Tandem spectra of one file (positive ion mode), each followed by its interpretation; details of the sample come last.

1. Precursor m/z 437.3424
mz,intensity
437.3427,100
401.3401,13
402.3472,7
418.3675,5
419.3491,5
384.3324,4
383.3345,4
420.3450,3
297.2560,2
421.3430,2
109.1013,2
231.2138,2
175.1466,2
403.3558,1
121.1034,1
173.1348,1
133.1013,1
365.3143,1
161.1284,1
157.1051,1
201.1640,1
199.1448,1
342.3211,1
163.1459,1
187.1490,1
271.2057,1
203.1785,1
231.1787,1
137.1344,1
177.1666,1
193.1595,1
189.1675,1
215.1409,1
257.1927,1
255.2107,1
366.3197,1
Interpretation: Tentative composition C30H45O2+. A better scan would help confirm this. RT = 785 s

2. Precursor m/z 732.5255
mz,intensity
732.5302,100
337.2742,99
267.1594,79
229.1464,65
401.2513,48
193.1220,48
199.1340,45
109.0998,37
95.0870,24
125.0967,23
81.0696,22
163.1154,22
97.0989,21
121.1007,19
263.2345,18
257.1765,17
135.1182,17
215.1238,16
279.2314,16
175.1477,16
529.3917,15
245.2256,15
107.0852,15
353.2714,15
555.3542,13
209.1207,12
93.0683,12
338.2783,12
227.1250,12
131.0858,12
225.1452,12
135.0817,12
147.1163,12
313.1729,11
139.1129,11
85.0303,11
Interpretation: By mass alone: 139.1129 C9H15O+, 135.0817 C9H11O+, 131.0858 C10H11+, 107.0852 C8H11+, 95.0870 C7H11+, 81.0696 C6H9+. RT = 786 s

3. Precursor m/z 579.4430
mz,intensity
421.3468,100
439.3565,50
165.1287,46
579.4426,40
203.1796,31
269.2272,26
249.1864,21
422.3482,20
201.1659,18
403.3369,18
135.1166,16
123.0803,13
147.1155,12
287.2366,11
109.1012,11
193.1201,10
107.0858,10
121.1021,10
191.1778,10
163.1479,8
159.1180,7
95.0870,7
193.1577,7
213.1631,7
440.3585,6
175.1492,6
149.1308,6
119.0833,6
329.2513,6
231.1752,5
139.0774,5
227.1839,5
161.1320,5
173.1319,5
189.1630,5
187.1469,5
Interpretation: By mass alone: 165.1287 C11H17O+, 109.1012 C8H13+, 107.0858 C8H11+, 95.0870 C7H11+. RT = 787 s

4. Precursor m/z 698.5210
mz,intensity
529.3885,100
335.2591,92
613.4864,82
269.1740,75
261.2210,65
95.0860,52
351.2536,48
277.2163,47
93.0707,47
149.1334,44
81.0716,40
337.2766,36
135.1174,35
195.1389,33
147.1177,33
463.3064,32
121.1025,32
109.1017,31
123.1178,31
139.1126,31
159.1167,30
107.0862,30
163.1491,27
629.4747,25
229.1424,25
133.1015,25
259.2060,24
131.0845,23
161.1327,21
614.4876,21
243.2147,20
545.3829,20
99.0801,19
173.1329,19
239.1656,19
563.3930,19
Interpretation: By mass alone: 173.1329 C13H17+, 139.1126 C9H15O+, 109.1017 C8H13+, 107.0862 C8H11+, 95.0860 C7H11+, 93.0707 C7H9+. RT = 789 s

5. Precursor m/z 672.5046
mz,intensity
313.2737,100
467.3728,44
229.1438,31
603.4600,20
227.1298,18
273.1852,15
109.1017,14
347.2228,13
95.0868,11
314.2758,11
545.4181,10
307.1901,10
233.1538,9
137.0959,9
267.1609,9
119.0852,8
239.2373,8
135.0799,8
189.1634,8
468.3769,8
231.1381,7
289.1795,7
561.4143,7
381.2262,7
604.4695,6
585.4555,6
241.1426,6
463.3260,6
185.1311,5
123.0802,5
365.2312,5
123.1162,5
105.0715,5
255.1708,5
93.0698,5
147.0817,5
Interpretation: By mass alone: 109.1017 C8H13+, 95.0868 C7H11+. RT = 792 s

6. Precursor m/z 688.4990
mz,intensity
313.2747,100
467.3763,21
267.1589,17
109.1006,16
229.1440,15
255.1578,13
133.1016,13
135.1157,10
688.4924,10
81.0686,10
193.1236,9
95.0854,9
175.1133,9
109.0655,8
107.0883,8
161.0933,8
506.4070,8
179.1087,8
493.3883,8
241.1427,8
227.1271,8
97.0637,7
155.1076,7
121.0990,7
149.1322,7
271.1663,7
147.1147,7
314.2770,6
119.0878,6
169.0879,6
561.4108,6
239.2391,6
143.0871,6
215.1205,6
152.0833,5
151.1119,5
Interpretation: Likely formula C37H66O10 ([M+NH4]+, ion C37H70NO10+). Confidence 0.80. RT = 798 s.
Fragment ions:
506.4070 C27H56NO7+
493.3883 C30H53O5+
467.3763 C28H51O5+
313.2747 C19H37O3+
267.1589 C15H23O4+
239.2391 C16H31O+
229.1440 C12H21O4+
193.1236 C12H17O2+
175.1133 C12H15O+
155.1076 C9H15O2+
151.1119 C10H15O+
143.0871 C11H11+
109.1006 C8H13+
109.0655 C7H9O+
95.0854 C7H11+

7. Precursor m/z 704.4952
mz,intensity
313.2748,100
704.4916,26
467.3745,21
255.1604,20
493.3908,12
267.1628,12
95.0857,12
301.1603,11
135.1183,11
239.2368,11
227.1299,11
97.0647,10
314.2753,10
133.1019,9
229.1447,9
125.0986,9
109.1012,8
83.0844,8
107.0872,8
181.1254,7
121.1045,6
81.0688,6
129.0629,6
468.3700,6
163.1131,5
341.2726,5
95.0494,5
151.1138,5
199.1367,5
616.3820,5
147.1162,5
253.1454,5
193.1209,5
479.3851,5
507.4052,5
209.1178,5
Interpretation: Tentative composition C37H70NO11+. A better scan would help confirm this. Confidence 0.73. RT = 799 s.
Fragment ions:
704.4916 C37H70NO11+ (precursor)
507.4052 C31H55O5+
493.3908 C30H53O5+
468.3700 C27H50NO5+
467.3745 C28H51O5+
313.2748 C19H37O3+
301.1603 C22H21O+
267.1628 C18H21NO+•
255.1604 C14H23O4+
253.1454 C14H21O4+
239.2368 C16H31O+
229.1447 C12H21O4+
227.1299 C12H19O4+
209.1178 C12H17O3+
163.1131 C11H15O+
109.1012 C8H13+
97.0647 C6H9O+
95.0857 C7H11+
95.0494 C6H7O+

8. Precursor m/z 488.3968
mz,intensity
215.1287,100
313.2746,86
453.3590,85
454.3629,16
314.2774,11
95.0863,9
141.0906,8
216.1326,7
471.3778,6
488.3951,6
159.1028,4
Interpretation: Tentative composition C27H54NO6+. RT = 803 s.
Fragment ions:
488.3951 C27H54NO6+ (precursor)
453.3590 C27H49O5+
313.2746 C19H37O3+
215.1287 C11H19O4+
159.1028 C8H15O3+
141.0906 C8H13O2+
95.0863 C7H11+

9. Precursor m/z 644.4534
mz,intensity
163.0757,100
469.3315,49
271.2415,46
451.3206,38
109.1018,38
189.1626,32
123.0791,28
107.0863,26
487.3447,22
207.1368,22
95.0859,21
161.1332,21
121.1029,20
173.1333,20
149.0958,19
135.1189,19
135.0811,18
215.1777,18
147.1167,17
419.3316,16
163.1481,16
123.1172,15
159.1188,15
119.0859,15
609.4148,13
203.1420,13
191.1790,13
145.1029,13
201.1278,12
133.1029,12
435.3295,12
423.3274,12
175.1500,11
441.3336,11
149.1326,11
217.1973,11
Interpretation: Mass differences fit H2O + NH3 to 609.4148. By mass alone: 173.1333 C13H17+, 119.0859 C9H11+, 109.1018 C8H13+, 107.0863 C8H11+, 95.0859 C7H11+. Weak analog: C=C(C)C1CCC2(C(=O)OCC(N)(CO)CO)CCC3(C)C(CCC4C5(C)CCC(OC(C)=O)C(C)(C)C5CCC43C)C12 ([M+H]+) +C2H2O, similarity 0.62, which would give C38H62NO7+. RT = 807 s

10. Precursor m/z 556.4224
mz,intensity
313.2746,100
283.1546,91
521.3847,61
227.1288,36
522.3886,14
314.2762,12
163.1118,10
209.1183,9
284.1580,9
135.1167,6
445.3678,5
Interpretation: Tentative composition C31H58NO7+. RT = 807 s.
Fragment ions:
521.3847 C31H53O6+
445.3678 C29H49O3+
313.2746 C19H37O3+
283.1546 C15H23O5+
227.1288 C12H19O4+
209.1183 C12H17O3+
163.1118 C11H15O+

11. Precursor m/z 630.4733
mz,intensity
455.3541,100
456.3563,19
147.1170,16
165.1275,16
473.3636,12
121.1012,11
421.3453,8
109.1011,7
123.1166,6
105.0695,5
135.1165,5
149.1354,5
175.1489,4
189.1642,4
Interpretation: Likely formula C38H60O6 ([M+NH4]+, ion C38H64NO6+). Confidence 0.87. RT = 809 s.
Fragment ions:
473.3636 C30H49O4+
455.3541 C30H47O3+
421.3453 C30H45O+
189.1642 C14H21+
165.1275 C11H17O+
109.1011 C8H13+
105.0695 C8H9+

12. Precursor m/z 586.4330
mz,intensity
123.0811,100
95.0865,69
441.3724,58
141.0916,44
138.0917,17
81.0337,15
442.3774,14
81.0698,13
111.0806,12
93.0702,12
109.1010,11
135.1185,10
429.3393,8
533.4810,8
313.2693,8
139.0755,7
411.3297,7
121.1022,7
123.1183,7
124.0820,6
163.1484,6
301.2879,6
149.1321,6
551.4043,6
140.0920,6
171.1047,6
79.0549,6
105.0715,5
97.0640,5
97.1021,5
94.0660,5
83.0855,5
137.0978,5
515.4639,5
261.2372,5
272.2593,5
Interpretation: By mass alone: 109.1010 C8H13+, 97.1021 C7H13+, 95.0865 C7H11+, 94.0660 C6H8N+, 93.0702 C7H9+, 83.0855 C6H11+, 81.0698 C6H9+, 79.0549 C6H7+. RT = 809 s

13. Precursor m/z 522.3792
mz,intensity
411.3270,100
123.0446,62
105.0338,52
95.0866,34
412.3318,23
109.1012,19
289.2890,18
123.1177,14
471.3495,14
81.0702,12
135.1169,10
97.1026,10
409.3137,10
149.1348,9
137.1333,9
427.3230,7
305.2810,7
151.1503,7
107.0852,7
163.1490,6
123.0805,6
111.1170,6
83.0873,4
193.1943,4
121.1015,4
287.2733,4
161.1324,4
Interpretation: Likely formula C30H48O6 ([M+NH4]+, ion C30H52NO6+). Confidence 0.83. RT = 810 s.
Fragment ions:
427.3230 C28H43O3+
411.3270 C28H43O2+
409.3137 C28H41O2+
289.2890 C21H37+
287.2733 C21H35+
137.1333 C10H17+
123.0805 C8H11O+
123.0446 C7H7O2+
111.1170 C8H15+
109.1012 C8H13+
107.0852 C8H11+
105.0338 C7H5O+
97.1026 C7H13+
95.0866 C7H11+
81.0702 C6H9+

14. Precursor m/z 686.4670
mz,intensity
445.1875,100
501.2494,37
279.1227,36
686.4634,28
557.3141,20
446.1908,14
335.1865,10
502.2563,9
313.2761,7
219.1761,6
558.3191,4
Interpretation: Likely formula C40H60O8 ([M+NH4]+, ion C40H64NO8+). Confidence 0.73. RT = 816 s.
Possible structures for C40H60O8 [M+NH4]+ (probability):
CC(C)(C)c1cc(CCC(=O)OCC2(COC(=O)CCc3cc(C(C)(C)C)c(O)c(C(C)(C)C)c3)COCOC2)cc(C(C)(C)C)c1O (in silico) (0.17)
none of these (0.83)
Fragment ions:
686.4634 C40H64NO8+ (precursor)
557.3141 C32H45O8+
501.2494 C28H37O8+
445.1875 C24H29O8+
335.1865 C19H27O5+
313.2761 C19H37O3+
279.1227 C15H19O5+
219.1761 C15H23O+

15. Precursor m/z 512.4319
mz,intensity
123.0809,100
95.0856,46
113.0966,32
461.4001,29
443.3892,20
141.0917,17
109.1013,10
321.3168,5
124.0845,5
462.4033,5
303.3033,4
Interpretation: Ranked ion formulas (unconfirmed): C30H58NO5+ (score 0.78, explains 82%). Under C30H58NO5+: fragment formulas: 321.3168 C22H41O+, 141.0917 C8H13O2+, 123.0809 C8H11O+, 113.0966 C7H13O+, 109.1013 C8H13+, 95.0856 C7H11+. RT = 816 s

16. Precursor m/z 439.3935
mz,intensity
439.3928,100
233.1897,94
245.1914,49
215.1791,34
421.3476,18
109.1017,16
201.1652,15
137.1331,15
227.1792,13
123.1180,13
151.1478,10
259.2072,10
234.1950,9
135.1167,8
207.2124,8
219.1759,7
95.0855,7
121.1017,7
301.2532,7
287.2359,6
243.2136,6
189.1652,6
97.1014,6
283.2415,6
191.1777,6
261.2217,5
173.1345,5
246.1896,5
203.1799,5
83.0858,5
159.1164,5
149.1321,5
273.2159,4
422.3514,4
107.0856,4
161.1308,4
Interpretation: Tentative composition C31H51O+. Confidence 0.88. RT = 819 s.
Possible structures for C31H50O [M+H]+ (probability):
C=C(C)C1CCC2(C=O)CCC3(C)C(CCC4C5(C)CCC(C)C(C)(C)C5CCC43C)C12 (0.09)
CC1CCC2(C)C(CCC3(C)C2C(=O)C=C2C4CC(C)(C)CCC4(C)CCC23C)C1(C)C (0.05)
C=C(C)C1CCC2(CC)CCC3(C)C(CCC4C5(C)CCC(=O)C(C)(C)C5CCC43C)C12 (0.04)
none of these (0.82)
Fragment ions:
439.3928 C31H51O+ (precursor)
301.2532 C21H33O+
283.2415 C21H31+
261.2217 C18H29O+
259.2072 C18H27O+
245.1914 C17H25O+
233.1897 C16H25O+
227.1792 C17H23+
219.1759 C15H23O+
215.1791 C16H23+
207.2124 C15H27+
203.1799 C15H23+
201.1652 C15H21+
189.1652 C14H21+
151.1478 C11H19+
137.1331 C10H17+
109.1017 C8H13+
107.0856 C8H11+
97.1014 C7H13+
95.0855 C7H11+
83.0858 C6H11+

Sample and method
Source given for the study: eudicotyledons
Acquired on: Maxis II q-TOF
Study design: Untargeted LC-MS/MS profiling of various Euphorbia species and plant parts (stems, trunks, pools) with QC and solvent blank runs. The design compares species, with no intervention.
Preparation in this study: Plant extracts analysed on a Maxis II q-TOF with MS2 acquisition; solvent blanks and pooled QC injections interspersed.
Project: Various plant parts
MassIVE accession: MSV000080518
